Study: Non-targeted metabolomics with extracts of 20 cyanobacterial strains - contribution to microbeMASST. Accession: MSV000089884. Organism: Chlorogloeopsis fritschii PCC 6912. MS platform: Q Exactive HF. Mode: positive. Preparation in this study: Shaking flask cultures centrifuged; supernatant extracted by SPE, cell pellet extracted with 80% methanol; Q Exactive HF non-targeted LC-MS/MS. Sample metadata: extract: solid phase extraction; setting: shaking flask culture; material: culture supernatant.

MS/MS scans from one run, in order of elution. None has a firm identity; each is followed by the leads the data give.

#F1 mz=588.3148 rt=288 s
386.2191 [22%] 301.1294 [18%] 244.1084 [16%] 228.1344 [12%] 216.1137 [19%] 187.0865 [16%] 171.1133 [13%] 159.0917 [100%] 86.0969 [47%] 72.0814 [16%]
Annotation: Fragments with one fitting formula: 171.1133 C8H15N2O2+, 159.0917 C10H11N2+, 86.0969 C5H12N+, 72.0814 C4H10N+.

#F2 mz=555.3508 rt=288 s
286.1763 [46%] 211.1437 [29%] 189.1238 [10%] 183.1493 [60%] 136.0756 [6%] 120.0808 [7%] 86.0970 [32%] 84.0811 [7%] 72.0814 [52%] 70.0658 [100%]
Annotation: Fragments with one fitting formula: 136.0756 C8H10NO+, 120.0808 C8H10N+, 86.0970 C5H12N+, 84.0811 C5H10N+, 72.0814 C4H10N+, 70.0658 C4H8N+.

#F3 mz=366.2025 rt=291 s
216.8260 [14%] 207.1124 [13%] [C11H15N2O2+] 201.1231 [11%] [C9H17N2O3+] 173.1286 [100%] [C8H17N2O2+] 120.0810 [59%] [C8H10N+] 87.0559 [12%] [C3H7N2O+] 86.0970 [68%] [C5H12N+] 72.0815 [8%] [C4H10N+] 70.0658 [12%] [C4H8N+] 60.0451 [13%] [C2H6NO+]
Annotation: [M+H]+ of C18H27N3O5; a weak lead is Ser-Leu-Phe, CC(C)CC(NC(=O)C(N)CO)C(=O)NC(Cc1ccccc1)C(=O)O or something close to it. Class: Polypeptides.
Ranked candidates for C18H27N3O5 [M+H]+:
26% Ser-Leu-Phe, CC(C)CC(NC(=O)C(N)CO)C(=O)NC(Cc1ccccc1)C(=O)O
7% Ser-Ile-Phe, CCC(C)C(NC(=O)C(N)CO)C(=O)NC(Cc1ccccc1)C(=O)O
67% not listed

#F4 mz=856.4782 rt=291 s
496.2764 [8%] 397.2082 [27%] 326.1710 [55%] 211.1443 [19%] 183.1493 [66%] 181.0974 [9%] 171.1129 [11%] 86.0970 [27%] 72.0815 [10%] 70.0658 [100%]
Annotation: Fragments with one fitting formula: 171.1129 C8H15N2O2+, 86.0970 C5H12N+, 70.0658 C4H8N+.

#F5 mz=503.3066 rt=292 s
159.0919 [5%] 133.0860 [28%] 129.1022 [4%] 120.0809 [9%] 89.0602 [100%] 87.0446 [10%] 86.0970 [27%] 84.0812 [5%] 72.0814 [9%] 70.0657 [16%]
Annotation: Fragments with one fitting formula: 159.0919 C10H11N2+, 133.0860 C6H13O3+, 120.0809 C8H10N+, 89.0602 C4H9O2+, 87.0446 C4H7O2+, 86.0970 C5H12N+, 72.0814 C4H10N+, 70.0657 C4H8N+.

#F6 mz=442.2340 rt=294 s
233.1649 [33%] [C14H21N2O+] 182.0812 [5%] [C9H12NO3+] 165.0547 [4%] [C9H9O3+] 136.0761 [5%] [C8H10NO+] 120.0810 [100%] [C8H10N+] 86.0970 [66%] [C5H12N+] 70.0659 [6%] [C4H8N+]
Annotation: C24H32N3O5+; most likely C24H31N3O5 as [M+H]+. No structure assigned.
Ranked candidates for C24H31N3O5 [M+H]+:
20% Ile-Phe-Tyr, CCC(C)C(N)C(=O)NC(Cc1ccccc1)C(=O)NC(Cc1ccc(O)cc1)C(=O)O
80% not listed

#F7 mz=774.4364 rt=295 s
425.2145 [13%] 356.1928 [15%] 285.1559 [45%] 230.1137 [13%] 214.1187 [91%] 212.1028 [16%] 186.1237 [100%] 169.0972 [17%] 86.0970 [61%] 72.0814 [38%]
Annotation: Fragments with one fitting formula: 169.0972 C8H13N2O2+, 86.0970 C5H12N+, 72.0814 C4H10N+.

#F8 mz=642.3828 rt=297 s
286.1763 [65%] [C13H24N3O4+] 258.1449 [42%] [C11H20N3O4+] 211.1442 [41%] [C11H19N2O2+] 201.1234 [47%] [C9H17N2O3+] 183.1493 [77%] [C10H19N2O+] 173.1285 [55%] [C8H17N2O2+] 129.1025 [20%] [C6H13N2O+] 86.0970 [24%] [C5H12N+] 72.0814 [25%] [C4H10N+] 70.0658 [100%] [C4H8N+]
Annotation: Tentative composition C29H52N7O9+. The call may need more than this one scan.

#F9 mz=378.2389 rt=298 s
265.1548 [5%] [C14H21N2O3+] 233.1648 [23%] [C14H21N2O+] 219.1494 [9%] [C13H19N2O+] 120.0810 [100%] [C8H10N+] 86.0970 [62%] [C5H12N+] 72.0814 [19%] [C4H10N+]
Annotation: [M+H]+ of C20H31N3O4; a weak lead is Val-Ile-Phe, CCC(C)C(NC(=O)C(N)C(C)C)C(=O)NC(Cc1ccccc1)C(=O)O or something close to it. Class: Polypeptides. A better scan would help confirm this.
Ranked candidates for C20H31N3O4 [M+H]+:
17% Val-Leu-Phe, CC(C)CC(NC(=O)C(N)C(C)C)C(=O)NC(Cc1ccccc1)C(=O)O
7% Val-Ile-Phe, CCC(C)C(NC(=O)C(N)C(C)C)C(=O)NC(Cc1ccccc1)C(=O)O
76% not listed

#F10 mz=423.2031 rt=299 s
306.1602 [20%] [C19H20N3O+] 289.1334 [35%] [C19H17N2O+] 244.1120 [19%] [C18H14N+] 234.1278 [37%] [C17H16N+] 187.0868 [13%] [C11H11N2O+] 170.0601 [55%] [C11H8NO+] 159.0917 [100%] [C10H11N2+] 132.0809 [21%] [C9H10N+] 130.0653 [39%] [C9H8N+] 120.0810 [41%] [C8H10N+]
Annotation: [M+H]+ of C23H26N4O4; probably CC(NC(=O)C(Cc1ccccc1)NC(=O)C(N)Cc1c[nH]c2ccccc12)C(=O)O or a near isomer.
Ranked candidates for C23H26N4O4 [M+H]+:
71% CC(NC(=O)C(Cc1ccccc1)NC(=O)C(N)Cc1c[nH]c2ccccc12)C(=O)O
4% Phe-Trp-Ala, CC(NC(=O)C(Cc1c[nH]c2ccccc12)NC(=O)C(N)Cc1ccccc1)C(=O)O
25% not listed

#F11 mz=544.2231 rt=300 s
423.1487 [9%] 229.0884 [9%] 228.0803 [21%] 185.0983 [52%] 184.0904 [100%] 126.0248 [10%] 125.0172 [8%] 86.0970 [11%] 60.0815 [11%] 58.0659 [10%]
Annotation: Fragments with one fitting formula: 86.0970 C5H12N+.

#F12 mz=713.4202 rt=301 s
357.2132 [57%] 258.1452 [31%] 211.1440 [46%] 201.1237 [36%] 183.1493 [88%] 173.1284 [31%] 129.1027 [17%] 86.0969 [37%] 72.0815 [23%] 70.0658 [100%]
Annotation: Possibly a dimer of the ion at 357.2132. Fragments with one fitting formula: 173.1284 C8H17N2O2+, 129.1027 C6H13N2O+, 86.0969 C5H12N+, 70.0658 C4H8N+.

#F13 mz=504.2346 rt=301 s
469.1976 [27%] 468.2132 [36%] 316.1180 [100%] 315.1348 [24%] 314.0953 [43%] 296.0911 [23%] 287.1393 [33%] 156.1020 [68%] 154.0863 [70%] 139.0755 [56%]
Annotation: Fragments with one fitting formula: 156.1020 C8H14NO2+, 154.0863 C8H12NO2+.

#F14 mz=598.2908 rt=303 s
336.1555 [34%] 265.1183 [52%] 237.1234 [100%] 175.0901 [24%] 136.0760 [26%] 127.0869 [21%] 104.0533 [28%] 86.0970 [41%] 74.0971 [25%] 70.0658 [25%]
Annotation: Fragments with one fitting formula: 136.0760 C8H10NO+, 127.0869 C6H11N2O+, 86.0970 C5H12N+, 74.0971 C4H12N+. Formula candidates: C27H44N5O8S+ 0.10.

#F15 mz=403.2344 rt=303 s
258.1602 [80%] [C15H20N3O+] 241.1335 [52%] [C15H17N2O+] 213.1388 [26%] [C14H17N2+] 187.0868 [35%] [C11H11N2O+] 186.1279 [40%] [C13H16N+] 170.0602 [50%] [C11H8NO+] 159.0918 [100%] [C10H11N2+] 132.0811 [21%] [C9H10N+] 130.0653 [39%] [C9H8N+] 72.0814 [31%] [C4H10N+]
Annotation: [M+H]+ of C21H30N4O4; probably CC(C)C(NC(=O)C(NC(=O)C(N)Cc1c[nH]c2ccccc12)C(C)C)C(=O)O or a near isomer.
Ranked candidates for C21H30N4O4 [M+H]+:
71% CC(C)C(NC(=O)C(NC(=O)C(N)Cc1c[nH]c2ccccc12)C(C)C)C(=O)O
29% not listed

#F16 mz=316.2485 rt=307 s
120.0814 [6%] [C8H10N+] 86.0971 [13%] [C5H12N+] 74.0971 [100%] [C4H12N+] 72.0819 [6%] [C4H10N+] 70.0659 [7%] [C4H8N+] 57.0707 [11%] [C4H9+]
Annotation: Tentative composition C17H34NO4+.

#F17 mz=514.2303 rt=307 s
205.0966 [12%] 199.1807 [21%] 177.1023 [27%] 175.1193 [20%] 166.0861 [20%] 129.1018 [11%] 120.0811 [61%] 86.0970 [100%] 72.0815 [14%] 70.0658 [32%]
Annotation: Fragments with one fitting formula: 120.0811 C8H10N+, 86.0970 C5H12N+, 70.0658 C4H8N+.

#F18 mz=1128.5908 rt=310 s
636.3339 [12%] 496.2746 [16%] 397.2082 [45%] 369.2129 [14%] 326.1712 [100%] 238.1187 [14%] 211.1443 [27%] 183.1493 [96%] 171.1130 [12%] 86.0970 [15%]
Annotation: Fragments with one fitting formula: 171.1130 C8H15N2O2+, 86.0970 C5H12N+.

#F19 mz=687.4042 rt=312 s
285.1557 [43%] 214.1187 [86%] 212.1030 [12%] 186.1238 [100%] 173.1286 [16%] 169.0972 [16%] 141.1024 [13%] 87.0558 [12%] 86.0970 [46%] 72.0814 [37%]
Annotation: Fragments with one fitting formula: 173.1286 C8H17N2O2+, 169.0972 C8H13N2O2+, 141.1024 C7H13N2O+, 87.0558 C3H7N2O+, 86.0970 C5H12N+, 72.0814 C4H10N+.

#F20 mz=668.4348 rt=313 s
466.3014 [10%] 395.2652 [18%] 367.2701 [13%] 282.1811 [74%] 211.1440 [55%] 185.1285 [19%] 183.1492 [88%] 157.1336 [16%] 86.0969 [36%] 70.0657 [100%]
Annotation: Fragments with one fitting formula: 157.1336 C8H17N2O+, 86.0969 C5H12N+, 70.0657 C4H8N+.

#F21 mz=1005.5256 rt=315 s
325.1504 [23%] [C13H25O9+] 316.1866 [22%] 238.1193 [26%] [C11H16N3O3+] 216.8230 [25%] 211.1445 [21%] [C11H19N2O2+] 185.0921 [31%] [C8H13N2O3+] 183.1495 [36%] [C10H19N2O+] 167.0818 [30%] [C8H11N2O2+] 86.0970 [26%] [C5H12N+] 70.0658 [100%] [C4H8N+]
Annotation: Tentative composition C46H73N10O15+.
Ranked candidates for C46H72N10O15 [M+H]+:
39% CCC(C)C(N)C(=O)NC(C(=O)NC(CC(=O)O)C(=O)NC(CCC(N)=O)C(=O)NC(C(=O)N1CCCC1C(=O)NC(Cc1ccccc1)C(=O)NC(CO)C(=O)NC(C(=O)O)C(C)C)C(C)C)C(C)O
61% not listed

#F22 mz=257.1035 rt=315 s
257.1030 [100%] [C13H13N4O2+ precursor] 229.1329 [5%] 214.0974 [33%] [C12H12N3O+] 186.1026 [72%] [C11H12N3+]
Annotation: [M+H]+ of C13H12N4O2, probably Lumiflavin, Cc1cc2nc3c(O)nc(=O)nc-3n(C)c2cc1C. Class: Pteridines and derivatives.
Ranked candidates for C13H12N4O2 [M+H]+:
81% Lumiflavin, Cc1cc2nc3c(O)nc(=O)nc-3n(C)c2cc1C
19% not listed

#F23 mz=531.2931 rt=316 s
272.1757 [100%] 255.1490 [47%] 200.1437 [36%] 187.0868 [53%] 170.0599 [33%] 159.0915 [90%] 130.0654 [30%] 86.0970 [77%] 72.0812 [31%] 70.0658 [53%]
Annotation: Fragments with one fitting formula: 130.0654 C9H8N+, 86.0970 C5H12N+, 72.0812 C4H10N+, 70.0658 C4H8N+.

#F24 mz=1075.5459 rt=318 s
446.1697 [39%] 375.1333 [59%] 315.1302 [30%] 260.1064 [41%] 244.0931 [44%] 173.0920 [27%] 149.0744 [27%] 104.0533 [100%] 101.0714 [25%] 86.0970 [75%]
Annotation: Fragments with one fitting formula: 101.0714 C4H9N2O+, 86.0970 C5H12N+.

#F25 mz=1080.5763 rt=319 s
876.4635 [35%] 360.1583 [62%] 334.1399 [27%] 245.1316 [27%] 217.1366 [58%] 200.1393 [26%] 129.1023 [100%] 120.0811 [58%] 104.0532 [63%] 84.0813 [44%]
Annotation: Fragments with one fitting formula: 129.1023 C6H13N2O+, 120.0811 C8H10N+, 84.0813 C5H10N+.

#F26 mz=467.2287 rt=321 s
322.1544 [34%] 305.1284 [38%] [C19H17N2O2+] 260.1069 [30%] [C18H14NO+] 250.1225 [18%] [C17H16NO+] 170.0600 [62%] [C11H8NO+] 159.0917 [100%] [C10H11N2+] 156.0809 [27%] [C11H10N+] 136.0757 [55%] [C8H10NO+] 132.0808 [21%] [C9H10N+] 130.0653 [30%] [C9H8N+]
Annotation: [M+H]+ of C25H30N4O5; probably CC(C)C(NC(=O)C(Cc1ccc(O)cc1)NC(=O)C(N)Cc1c[nH]c2ccccc12)C(=O)O or a near isomer.
Ranked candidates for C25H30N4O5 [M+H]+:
82% CC(C)C(NC(=O)C(Cc1ccc(O)cc1)NC(=O)C(N)Cc1c[nH]c2ccccc12)C(=O)O
18% not listed

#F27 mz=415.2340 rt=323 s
302.1492 [10%] 301.1550 [15%] [C17H21N2O3+] 284.1399 [13%] [C16H18N3O2+] 256.1444 [19%] [C15H18N3O+] 159.0916 [30%] [C10H11N2+] 143.1182 [10%] [C7H15N2O+] 125.0711 [31%] [C6H9N2O+] 120.0809 [9%] [C8H10N+] 86.0970 [72%] [C5H12N+] 70.0657 [100%] [C4H8N+]
Annotation: [M+H]+ of C22H30N4O4; a weak lead is CCC(C)C(NC(=O)C(Cc1c[nH]c2ccccc12)NC(=O)C1CCCN1)C(=O)O or something close to it. Class: Carboxylic acids and derivatives.
Ranked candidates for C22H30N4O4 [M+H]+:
24% CCC(C)C(NC(=O)C(Cc1c[nH]c2ccccc12)NC(=O)C1CCCN1)C(=O)O
12% CC(C)CC(NC(=O)C(Cc1c[nH]c2ccccc12)NC(=O)C1CCCN1)C(=O)O
64% not listed

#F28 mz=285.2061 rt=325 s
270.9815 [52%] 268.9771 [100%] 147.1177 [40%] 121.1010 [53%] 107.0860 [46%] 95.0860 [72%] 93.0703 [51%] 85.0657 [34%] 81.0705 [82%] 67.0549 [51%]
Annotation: Fragments with one fitting formula: 107.0860 C8H11+, 95.0860 C7H11+, 93.0703 C7H9+, 81.0705 C6H9+, 67.0549 C5H7+.

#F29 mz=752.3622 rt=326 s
552.2467 [16%] [C28H34N5O7+] 368.1602 [17%] [C18H20N6O3+•] 351.1340 [34%] [C20H19N2O4+] 274.1186 [19%] [C14H16N3O3+] 246.1234 [16%] 185.0920 [29%] [C8H13N2O3+] 159.0918 [100%] [C10H11N2+] 157.0973 [24%] [C7H13N2O2+] 86.0970 [20%] [C5H12N+] 70.0658 [87%] [C4H8N+]
Annotation: Tentative composition C37H50N7O10+.

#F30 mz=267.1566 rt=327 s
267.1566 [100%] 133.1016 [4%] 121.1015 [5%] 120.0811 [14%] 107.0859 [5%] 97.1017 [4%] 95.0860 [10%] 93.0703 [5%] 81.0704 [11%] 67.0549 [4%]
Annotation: Fragments with one fitting formula: 120.0811 C8H10N+, 97.1017 C7H13+, 95.0860 C7H11+, 81.0704 C6H9+.
